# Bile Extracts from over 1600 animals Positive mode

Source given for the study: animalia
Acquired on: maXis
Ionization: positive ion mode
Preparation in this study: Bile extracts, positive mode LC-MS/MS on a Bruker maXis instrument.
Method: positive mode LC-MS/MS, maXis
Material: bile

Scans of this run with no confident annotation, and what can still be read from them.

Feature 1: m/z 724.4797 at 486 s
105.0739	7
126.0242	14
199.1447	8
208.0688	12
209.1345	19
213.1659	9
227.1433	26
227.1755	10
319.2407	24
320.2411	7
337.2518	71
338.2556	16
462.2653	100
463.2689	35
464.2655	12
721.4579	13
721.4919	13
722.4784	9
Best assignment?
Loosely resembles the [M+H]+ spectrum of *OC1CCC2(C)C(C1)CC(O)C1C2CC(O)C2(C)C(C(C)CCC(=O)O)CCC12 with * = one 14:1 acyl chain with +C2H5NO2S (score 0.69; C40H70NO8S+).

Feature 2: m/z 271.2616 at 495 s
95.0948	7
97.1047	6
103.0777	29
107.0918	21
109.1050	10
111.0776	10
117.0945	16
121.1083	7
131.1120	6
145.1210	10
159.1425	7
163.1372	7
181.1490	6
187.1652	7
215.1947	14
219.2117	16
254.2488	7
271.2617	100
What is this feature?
Composition C17H35O2+; not identified further. A better scan would help confirm this.

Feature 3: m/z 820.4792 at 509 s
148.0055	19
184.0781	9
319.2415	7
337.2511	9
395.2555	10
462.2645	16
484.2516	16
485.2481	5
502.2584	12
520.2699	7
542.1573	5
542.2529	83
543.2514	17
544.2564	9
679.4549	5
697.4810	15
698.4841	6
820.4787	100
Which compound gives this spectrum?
Best ion formula, uncertain: C36H78NaO14P2+. What was isolated is the M+1 isotope of that ion.

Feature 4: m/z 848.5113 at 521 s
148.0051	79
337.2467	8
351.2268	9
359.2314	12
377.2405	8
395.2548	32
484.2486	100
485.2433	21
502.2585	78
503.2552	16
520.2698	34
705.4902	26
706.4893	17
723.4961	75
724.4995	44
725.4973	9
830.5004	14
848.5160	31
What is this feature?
Best ion formula, uncertain: C48H76NNaO8P+. Another ion of the same compound would help confirm this. Confidence 0.59.
Annotated peaks: 830.5004 C48H74NNaO7P+ | 848.5160 precursor

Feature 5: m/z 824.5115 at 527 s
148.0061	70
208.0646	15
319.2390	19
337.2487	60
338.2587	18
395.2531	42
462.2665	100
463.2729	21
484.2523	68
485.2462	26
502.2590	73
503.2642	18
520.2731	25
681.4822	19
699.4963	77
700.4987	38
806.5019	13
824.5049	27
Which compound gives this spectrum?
Precursor loses H2O to 806.5019.

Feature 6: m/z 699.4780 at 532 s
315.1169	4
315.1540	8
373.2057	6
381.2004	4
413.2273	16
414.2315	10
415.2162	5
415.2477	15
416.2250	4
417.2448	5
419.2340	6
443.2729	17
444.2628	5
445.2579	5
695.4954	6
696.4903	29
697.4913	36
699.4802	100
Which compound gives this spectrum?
Best ion formula, uncertain: C40H68NaO8+. Another ion of the same compound would help confirm this.

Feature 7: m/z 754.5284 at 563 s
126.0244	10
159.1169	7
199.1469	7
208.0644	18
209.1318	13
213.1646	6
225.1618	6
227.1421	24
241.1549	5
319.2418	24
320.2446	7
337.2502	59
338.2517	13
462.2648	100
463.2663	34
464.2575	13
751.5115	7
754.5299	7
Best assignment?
Ion C42H76NO8S+, likely [M+H]+ of C42H75NO8S; structure open. Confidence 0.80.
Annotated peaks: 159.1169 C12H15+ | 199.1469 C15H19+ | 208.0644 C7H14NO4S+ | 209.1318 C16H17+ | 213.1646 C16H21+ | 225.1618 C17H21+ | 227.1421 C16H19O+ | 337.2502 C24H33O+ | 754.5299 precursor
Chance of each structure for C42H75NO8S [M+H]+: CCCCCCCCCCCCCCCC(=O)OC1CCC2(C)C(C1)CC(O)C1C2CC(O)C2(C)C(C(C)CCC(=O)NCCS(=O)(=O)O)CCC12 (in silico): 0.16 | CCCCCCCCCCCCCCCC(=O)OC1CC2CC(O)CCC2(C)C2CC(O)C3(C)C(C(C)CCC(=O)NCCS(=O)(=O)O)CCC3C12 (in silico): 0.03 | none of these: 0.81

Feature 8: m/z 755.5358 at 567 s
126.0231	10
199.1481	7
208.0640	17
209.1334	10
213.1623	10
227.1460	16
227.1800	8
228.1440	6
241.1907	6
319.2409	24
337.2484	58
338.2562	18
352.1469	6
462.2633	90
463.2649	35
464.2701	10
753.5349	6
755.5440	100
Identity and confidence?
Best ion formula, uncertain: C42H76NO8S+. What was isolated is the M+1 isotope of that ion. Confidence 0.70.
